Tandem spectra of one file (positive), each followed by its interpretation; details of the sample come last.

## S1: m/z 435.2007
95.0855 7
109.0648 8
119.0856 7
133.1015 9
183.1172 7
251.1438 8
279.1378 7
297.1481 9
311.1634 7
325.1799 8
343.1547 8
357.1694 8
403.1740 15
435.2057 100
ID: By mass alone: 119.0856 C9H11+, 109.0648 C7H9O+, 95.0855 C7H11+. Retention 8.7 min.

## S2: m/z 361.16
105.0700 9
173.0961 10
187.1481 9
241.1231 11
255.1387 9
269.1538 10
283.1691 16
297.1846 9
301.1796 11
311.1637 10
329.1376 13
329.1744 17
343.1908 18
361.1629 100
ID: Likely calcium adduct ion: CaC15H31NO4S+. Retention 8.8 min.

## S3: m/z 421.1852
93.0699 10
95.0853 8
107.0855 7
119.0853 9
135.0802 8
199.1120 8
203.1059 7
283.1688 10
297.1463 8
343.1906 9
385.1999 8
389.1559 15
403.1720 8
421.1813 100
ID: By mass alone: 119.0853 C9H11+, 107.0855 C8H11+, 95.0853 C7H11+, 93.0699 C7H9+. Retention 8.8 min.

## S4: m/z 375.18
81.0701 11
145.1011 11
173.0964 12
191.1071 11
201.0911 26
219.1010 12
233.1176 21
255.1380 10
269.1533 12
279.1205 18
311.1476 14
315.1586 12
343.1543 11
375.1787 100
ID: By mass alone: 81.0701 C6H9+. Retention 8.8 min.

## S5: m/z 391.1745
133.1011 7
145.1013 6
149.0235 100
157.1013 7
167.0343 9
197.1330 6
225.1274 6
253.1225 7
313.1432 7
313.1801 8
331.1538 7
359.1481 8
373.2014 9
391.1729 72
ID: Not annotated. Retention 8.9 min.

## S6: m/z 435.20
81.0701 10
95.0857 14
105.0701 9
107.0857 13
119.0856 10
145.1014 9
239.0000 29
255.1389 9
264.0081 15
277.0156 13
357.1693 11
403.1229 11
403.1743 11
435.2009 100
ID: By mass alone: 119.0856 C9H11+, 107.0857 C8H11+, 105.0701 C8H9+, 95.0857 C7H11+, 81.0701 C6H9+. Retention 8.9 min.

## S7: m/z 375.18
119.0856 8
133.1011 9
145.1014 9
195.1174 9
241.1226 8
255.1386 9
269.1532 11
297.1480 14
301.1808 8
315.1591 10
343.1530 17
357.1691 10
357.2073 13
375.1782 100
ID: By mass alone: 119.0856 C9H11+. Retention 9.2 min.

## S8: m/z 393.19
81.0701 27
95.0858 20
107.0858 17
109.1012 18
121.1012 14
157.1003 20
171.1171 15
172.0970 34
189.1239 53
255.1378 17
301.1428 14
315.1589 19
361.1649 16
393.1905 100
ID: By mass alone: 172.0970 C8H14NO3+, 121.1012 C9H13+, 109.1012 C8H13+, 107.0858 C8H11+, 95.0858 C7H11+, 81.0701 C6H9+. Retention 9.3 min.

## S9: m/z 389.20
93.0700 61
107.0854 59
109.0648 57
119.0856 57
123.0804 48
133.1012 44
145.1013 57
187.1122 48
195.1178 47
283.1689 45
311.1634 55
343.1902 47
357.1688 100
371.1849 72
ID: By mass alone: 123.0804 C8H11O+, 119.0856 C9H11+, 109.0648 C7H9O+, 107.0854 C8H11+, 93.0700 C7H9+. Retention 9.4 min.

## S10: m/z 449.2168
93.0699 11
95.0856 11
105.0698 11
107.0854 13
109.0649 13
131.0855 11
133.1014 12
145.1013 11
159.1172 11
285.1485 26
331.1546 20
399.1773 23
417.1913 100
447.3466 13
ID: By mass alone: 159.1172 C12H15+, 131.0855 C10H11+, 109.0649 C7H9O+, 107.0854 C8H11+, 105.0698 C8H9+, 95.0856 C7H11+, 93.0699 C7H9+. Retention 9.4 min.

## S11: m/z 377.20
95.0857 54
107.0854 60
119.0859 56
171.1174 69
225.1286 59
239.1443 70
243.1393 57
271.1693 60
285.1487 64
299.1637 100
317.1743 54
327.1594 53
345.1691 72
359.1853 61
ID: Likely calcium adduct ion: CaC17H36NO3Cl+. Retention 9.5 min.

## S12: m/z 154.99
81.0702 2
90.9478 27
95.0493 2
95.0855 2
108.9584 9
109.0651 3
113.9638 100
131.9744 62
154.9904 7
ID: Likely iron adduct ion: FeC4H7N2O+. Retention 9.6 min.

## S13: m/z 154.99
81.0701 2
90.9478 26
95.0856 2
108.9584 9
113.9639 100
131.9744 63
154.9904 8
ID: Likely iron adduct ion: FeC4H7N2O+. Retention 9.7 min.

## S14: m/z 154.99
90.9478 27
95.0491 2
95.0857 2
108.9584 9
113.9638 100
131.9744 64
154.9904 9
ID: Likely iron adduct ion: FeC4H7N2O+. Retention 9.8 min.

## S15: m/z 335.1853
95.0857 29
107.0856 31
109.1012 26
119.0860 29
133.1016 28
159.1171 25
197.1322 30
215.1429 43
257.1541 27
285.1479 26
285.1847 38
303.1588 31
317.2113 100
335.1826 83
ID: By mass alone: 159.1171 C12H15+, 119.0860 C9H11+, 109.1012 C8H13+, 107.0856 C8H11+, 95.0857 C7H11+. Retention 9.8 min.

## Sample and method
Source given for the study: environmental samples
MS platform: Q Exactive
Material: seawater dissolved organic matter
Method: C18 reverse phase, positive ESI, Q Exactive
Latitude and longitude as deposited: 34.85 N, 121.48 W
Extract: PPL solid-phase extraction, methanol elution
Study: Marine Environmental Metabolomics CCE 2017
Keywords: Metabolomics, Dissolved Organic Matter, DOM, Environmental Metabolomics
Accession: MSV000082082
